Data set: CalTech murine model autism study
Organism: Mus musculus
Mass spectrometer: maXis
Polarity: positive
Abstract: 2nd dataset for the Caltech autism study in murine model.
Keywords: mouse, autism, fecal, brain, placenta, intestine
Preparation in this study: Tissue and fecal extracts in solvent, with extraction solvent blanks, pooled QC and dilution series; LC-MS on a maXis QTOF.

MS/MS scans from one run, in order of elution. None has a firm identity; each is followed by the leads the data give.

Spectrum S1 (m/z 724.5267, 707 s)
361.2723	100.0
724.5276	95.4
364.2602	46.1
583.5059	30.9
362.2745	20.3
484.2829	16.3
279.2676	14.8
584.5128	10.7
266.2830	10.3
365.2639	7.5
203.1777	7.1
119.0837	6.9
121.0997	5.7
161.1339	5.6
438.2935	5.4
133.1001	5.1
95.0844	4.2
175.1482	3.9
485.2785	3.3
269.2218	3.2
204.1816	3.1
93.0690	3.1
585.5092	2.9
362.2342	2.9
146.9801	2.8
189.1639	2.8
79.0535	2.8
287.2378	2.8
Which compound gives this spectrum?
Tentatively the lipid PE O-36:5 (C41H74NO7P, [M+H]+). (p = 0.56).
Peaks:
  724.5276 C41H75NO7P+ precursor
  584.5128 C35H71NO3P+
  583.5059 C39H67O3+
  438.2935 C21H45NO6P+
  361.2723 C23H37O3+
  279.2676 C19H35O+
  266.2830 C18H36N+
  203.1777 C15H23+
  133.1001 C10H13+
  121.0997 C9H13+
  95.0844 C7H11+

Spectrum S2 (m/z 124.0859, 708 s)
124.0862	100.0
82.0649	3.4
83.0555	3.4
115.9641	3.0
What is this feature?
Composition C6H10N3+; not identified further. A better scan would help confirm this.

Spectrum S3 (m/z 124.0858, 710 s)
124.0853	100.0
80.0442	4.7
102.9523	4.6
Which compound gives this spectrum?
Composition C6H10N3+; not identified further. A better scan would help confirm this.

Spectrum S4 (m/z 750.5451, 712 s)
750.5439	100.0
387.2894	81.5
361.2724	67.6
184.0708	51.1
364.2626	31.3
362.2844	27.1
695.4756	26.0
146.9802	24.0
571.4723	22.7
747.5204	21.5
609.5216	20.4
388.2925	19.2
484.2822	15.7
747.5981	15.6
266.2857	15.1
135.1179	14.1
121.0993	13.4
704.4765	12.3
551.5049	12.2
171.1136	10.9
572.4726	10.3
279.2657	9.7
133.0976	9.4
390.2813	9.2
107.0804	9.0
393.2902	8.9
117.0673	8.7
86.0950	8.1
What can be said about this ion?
Best ion formula, uncertain: C43H77NO7P+. Likely class: Glycerophospholipids. (p = 0.80).
Peaks:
  750.5439 C43H77NO7P+ precursor
  704.4765 C41H69O7P+•
  609.5216 C41H69O3+
  551.5049 C38H65NO+•
  484.2822 C25H43NO6P+
  364.2626 C25H34NO+
  361.2724 C23H37O3+
  279.2657 C19H35O+
  184.0708 C9H12O4+•
  86.0950 C5H12N+

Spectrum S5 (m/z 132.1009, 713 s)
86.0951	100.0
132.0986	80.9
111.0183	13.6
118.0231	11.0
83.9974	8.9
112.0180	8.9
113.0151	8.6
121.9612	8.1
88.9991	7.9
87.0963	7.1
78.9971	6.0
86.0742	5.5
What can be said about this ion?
Mass differences fit CH2O2 to 86.0951. Low-mass fragments fit 86.0951 C5H12N+. Often a marker: 86.0951 (leucine or isoleucine immonium); isomers are possible. Tentative formulas, best first: C6H14NO2+ 0.22. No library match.

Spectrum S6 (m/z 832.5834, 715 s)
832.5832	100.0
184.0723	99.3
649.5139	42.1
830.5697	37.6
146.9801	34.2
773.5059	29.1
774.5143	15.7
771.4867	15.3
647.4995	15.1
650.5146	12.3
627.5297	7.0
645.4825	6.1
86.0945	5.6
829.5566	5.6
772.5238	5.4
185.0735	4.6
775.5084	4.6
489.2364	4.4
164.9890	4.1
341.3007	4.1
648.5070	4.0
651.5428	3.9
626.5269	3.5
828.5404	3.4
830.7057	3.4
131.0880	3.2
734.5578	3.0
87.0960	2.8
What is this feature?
Ion C48H83NO8P+, likely [M+H]+ of C48H82NO8P; structure open. A better scan would help confirm this. (p = 0.87).
Peaks:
  832.5832 C48H83NO8P+ precursor
  774.5143 C45H75O8P+•
  773.5059 C45H74O8P+
  772.5238 C45H75NO7P+
  645.4825 C36H70O7P+
  627.5297 C41H71O4+
  489.2364 C27H38O6P+
  184.0723 C5H15NO4P+

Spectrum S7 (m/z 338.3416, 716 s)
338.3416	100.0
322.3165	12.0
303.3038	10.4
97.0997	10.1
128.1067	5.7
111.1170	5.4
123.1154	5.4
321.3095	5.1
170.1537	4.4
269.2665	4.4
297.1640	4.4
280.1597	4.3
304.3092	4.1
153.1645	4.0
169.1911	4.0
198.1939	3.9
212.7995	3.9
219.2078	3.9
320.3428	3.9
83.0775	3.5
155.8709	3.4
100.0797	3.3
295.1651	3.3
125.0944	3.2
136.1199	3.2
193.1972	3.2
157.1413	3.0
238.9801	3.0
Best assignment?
Best ion formula, uncertain: C22H44NO+.

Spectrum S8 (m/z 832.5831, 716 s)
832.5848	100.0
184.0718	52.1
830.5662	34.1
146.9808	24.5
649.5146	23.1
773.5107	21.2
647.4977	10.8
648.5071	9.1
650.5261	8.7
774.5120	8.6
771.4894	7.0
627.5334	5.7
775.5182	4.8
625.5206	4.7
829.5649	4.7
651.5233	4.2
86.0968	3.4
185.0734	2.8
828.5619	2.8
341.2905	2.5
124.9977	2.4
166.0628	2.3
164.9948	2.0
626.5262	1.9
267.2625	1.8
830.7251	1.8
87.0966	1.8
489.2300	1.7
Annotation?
Ion C48H83NO8P+, likely [M+H]+ of C48H82NO8P; structure open. Likely class: Glycerophospholipids. A better scan would help confirm this. (p = 0.87).
Peaks:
  832.5848 C48H83NO8P+ precursor
  775.5182 C45H76O8P+
  773.5107 C45H74O8P+
  184.0718 C5H15NO4P+
  86.0968 C5H12N+

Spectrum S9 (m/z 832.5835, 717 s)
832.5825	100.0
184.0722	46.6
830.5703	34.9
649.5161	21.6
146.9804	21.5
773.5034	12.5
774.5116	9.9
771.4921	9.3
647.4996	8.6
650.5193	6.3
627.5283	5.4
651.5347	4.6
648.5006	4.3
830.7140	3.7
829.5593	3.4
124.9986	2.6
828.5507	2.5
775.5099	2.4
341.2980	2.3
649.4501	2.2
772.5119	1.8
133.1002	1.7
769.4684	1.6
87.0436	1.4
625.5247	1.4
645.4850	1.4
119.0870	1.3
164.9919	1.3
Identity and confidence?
Ion C48H83NO8P+, likely [M+H]+ of C48H82NO8P; structure open. A better scan would help confirm this. (p = 0.87).
Peaks:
  832.5825 C48H83NO8P+ precursor
  774.5116 C45H75O8P+•
  773.5034 C45H74O8P+
  627.5283 C41H71O4+
  184.0722 C5H15NO4P+
  124.9986 C2H6O4P+

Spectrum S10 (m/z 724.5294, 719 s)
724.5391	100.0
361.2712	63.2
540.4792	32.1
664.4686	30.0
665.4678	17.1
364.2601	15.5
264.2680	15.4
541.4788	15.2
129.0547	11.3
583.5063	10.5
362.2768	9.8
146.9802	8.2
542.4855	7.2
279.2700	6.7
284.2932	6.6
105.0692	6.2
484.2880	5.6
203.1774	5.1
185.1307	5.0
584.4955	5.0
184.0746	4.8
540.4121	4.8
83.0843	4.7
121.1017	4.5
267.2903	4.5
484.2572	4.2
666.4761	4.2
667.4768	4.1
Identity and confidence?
Mass differences fit C2H8NO4P to 583.5063. Low-mass fragments fit 129.0547 C6H9O3+, 105.0692 C8H9+, 83.0843 C6H11+. Formula: undetermined. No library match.

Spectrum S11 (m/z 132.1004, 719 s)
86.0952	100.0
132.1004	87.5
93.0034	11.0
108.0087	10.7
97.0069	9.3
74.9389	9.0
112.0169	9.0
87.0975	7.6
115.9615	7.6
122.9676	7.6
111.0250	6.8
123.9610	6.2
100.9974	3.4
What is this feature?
Mass differences fit CH2O2 to 86.0952. Low-mass fragments fit 86.0952 C5H12N+. Often a marker: 86.0952 (leucine or isoleucine immonium); isomers are possible. Formula: undetermined. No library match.

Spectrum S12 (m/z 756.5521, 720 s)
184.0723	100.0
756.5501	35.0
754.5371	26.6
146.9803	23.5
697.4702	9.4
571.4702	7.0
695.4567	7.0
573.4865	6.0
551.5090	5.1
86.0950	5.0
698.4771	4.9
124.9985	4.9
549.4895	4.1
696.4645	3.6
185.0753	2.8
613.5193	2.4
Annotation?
Ion C42H79NO8P+, likely [M+H]+ of C42H78NO8P; structure open. Likely class: Glycerophospholipids. (p = 0.87).
Peaks:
  756.5501 C42H79NO8P+ precursor
  571.4702 C37H63O4+
  184.0723 C5H15NO4P+
  124.9985 C2H6O4P+
  86.0950 C5H12N+

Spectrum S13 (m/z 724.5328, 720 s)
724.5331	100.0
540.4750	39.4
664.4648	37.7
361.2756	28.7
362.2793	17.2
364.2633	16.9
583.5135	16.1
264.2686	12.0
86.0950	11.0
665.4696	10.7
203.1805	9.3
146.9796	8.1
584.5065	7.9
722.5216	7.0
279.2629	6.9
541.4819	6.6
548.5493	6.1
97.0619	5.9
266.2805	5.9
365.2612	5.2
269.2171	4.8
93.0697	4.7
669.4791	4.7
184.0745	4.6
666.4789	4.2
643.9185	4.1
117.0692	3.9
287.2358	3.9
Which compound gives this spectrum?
Mass differences fit C2H8NO4P to 583.5135. Low-mass fragments fit 117.0692 C9H9+, 93.0697 C7H9+, 86.0950 C5H12N+. Formula: undetermined. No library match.

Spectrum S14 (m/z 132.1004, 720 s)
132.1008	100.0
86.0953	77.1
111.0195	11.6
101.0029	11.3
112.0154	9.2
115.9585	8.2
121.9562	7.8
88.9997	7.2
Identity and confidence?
Mass differences fit CH2O2 to 86.0953. Low-mass fragments fit 86.0953 C5H12N+. Often a marker: 86.0953 (leucine or isoleucine immonium); isomers are possible. Formula: undetermined. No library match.

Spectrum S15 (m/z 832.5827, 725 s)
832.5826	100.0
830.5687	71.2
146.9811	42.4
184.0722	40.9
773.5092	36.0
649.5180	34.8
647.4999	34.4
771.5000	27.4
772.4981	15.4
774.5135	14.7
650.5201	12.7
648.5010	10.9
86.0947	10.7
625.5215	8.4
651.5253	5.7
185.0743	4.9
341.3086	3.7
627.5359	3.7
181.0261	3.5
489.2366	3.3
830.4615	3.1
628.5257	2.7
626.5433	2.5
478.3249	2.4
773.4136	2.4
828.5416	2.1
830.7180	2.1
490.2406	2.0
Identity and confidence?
Composition C48H83NO8P+; not identified further. Likely class: Glycerophospholipids. A better scan would help confirm this. (p = 0.94).
Peaks:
  832.5826 C48H83NO8P+ precursor
  773.5092 C45H74O8P+
  772.4981 C45H73O8P+•
  489.2366 C27H38O6P+
  184.0722 C5H15NO4P+
